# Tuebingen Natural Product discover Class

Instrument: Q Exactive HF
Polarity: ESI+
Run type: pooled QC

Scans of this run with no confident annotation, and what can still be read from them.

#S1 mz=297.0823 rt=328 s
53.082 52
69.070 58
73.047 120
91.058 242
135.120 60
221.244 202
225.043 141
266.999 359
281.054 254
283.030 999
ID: Likely iron adduct ion: FeC10H25O4S+.

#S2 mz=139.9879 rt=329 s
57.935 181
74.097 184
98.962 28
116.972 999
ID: Likely inorganic or metal-containing ion.

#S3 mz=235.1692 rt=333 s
56.915 21
57.071 348 C4H9+
61.916 22
81.070 23 C6H9+
95.086 27 C7H11+
109.101 45 C8H13+
179.107 292 C11H15O2+ (C4H8 lost)
217.196 41
220.960 78
235.169 999 precursor
ID: Tentatively 3,5-Ditert-butyl-4-hydroxybenzaldehyde, CC(C)(C)c1cc(C=O)cc(C(C)(C)C)c1O or a related isomer (C15H22O2, [M+H]+).
Chance of each structure for C15H22O2 [M+H]+: 3,5-Ditert-butyl-4-hydroxybenzaldehyde, CC(C)(C)c1cc(C=O)cc(C(C)(C)C)c1O 43% | 3,5-Di-tert-butylsalicylaldehyde, CC(C)(C)c1cc(C=O)c(O)c(C(C)(C)C)c1 6% | none of these 51%

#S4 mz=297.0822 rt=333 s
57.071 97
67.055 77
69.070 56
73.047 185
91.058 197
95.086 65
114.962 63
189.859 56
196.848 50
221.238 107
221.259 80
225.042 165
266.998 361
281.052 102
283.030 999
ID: Small ions: 95.086 C7H11+, 69.070 C5H9+. No confident formula. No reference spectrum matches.

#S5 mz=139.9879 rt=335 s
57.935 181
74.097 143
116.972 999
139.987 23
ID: Likely inorganic or metal-containing ion. This scan alone may not settle the call.

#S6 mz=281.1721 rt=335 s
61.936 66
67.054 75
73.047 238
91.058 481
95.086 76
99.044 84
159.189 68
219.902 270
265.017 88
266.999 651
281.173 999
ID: Likely siloxane background ion.

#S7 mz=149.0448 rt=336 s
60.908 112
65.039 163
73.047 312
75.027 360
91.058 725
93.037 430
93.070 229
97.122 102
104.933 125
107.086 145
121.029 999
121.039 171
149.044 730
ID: No confident formula. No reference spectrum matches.

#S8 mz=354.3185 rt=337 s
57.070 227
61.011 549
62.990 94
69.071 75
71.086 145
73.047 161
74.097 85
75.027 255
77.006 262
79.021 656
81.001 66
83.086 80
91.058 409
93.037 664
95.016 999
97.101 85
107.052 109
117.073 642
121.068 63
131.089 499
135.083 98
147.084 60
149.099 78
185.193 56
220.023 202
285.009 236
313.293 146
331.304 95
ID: Small ions: 97.101 C7H13+, 83.086 C6H11+. No confident formula. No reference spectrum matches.

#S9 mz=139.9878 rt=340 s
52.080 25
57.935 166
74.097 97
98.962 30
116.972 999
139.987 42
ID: Likely inorganic or metal-containing ion.

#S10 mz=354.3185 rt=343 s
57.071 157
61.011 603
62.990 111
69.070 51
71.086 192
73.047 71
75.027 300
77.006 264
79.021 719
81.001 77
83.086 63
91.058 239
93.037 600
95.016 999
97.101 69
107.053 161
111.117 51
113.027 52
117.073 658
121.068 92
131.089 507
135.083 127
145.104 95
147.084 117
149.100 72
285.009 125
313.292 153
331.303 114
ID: Small ions: 111.117 C8H15+, 97.101 C7H13+, 83.086 C6H11+, 69.070 C5H9+. No confident formula. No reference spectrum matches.

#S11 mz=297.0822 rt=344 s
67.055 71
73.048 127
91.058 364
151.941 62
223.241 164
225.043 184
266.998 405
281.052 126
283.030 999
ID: Likely iron adduct ion: FeC10H25O4S+.

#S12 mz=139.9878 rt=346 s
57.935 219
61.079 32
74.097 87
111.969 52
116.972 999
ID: Likely inorganic or metal-containing ion.

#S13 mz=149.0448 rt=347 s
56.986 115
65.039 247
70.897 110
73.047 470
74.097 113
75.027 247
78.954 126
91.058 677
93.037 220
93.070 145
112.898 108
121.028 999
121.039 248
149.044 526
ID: No confident formula. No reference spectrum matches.

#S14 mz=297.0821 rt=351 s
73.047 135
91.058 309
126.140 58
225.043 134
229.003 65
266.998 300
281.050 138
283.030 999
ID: Likely iron adduct ion: FeC10H25O4S+.

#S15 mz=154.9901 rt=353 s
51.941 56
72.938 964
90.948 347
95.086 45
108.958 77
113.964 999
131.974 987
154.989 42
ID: Likely inorganic or metal-containing ion.

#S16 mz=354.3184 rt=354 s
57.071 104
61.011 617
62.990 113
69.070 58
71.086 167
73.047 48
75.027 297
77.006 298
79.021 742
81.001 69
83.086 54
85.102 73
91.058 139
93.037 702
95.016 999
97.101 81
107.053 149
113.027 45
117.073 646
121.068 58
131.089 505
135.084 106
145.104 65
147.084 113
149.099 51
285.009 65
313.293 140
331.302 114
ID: Small ions: 97.101 C7H13+, 85.102 C6H13+, 83.086 C6H11+, 69.070 C5H9+. No confident formula. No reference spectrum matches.

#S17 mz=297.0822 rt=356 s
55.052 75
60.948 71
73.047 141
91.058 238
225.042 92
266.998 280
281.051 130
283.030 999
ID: Likely iron adduct ion: FeC10H25O4S+.

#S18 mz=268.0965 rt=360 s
74.097 36
101.964 24
107.918 26
137.939 28
184.112 64 C13H14N+ (C3O3 lost)
212.107 239 C14H14NO+ (C2O2 lost)
212.128 41
237.218 25
243.806 31
268.096 999 precursor
ID: Composition C16H14NO3+; not identified further. This scan alone may not settle the call.
Chance of each structure for C16H15NO4 [M+H-H2O]+: Coumarin 343, O=C(O)c1cc2cc3c4c(c2oc1=O)CCCN4CCC3 30% | none of these 70%

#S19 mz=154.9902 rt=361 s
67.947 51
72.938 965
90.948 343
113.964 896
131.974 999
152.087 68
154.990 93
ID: Likely inorganic or metal-containing ion.
